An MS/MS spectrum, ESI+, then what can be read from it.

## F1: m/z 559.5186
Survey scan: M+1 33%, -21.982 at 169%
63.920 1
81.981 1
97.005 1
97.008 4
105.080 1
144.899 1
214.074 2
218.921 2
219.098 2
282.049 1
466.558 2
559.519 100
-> The ion is C34H68N2NaO2+. This ion alone may not settle the call. Elutes at 16.3 min. Collision energy 27.5.

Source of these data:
Organism or sample type: Homo sapiens
Acquired on: Thermo Q Exactive Orbitrap
Strain: TERT-hWA
Treatment: adipogenic differentiation cocktail
Material: Adipocyte spheroids
Extract: ACN phase
Time: day 19
Method: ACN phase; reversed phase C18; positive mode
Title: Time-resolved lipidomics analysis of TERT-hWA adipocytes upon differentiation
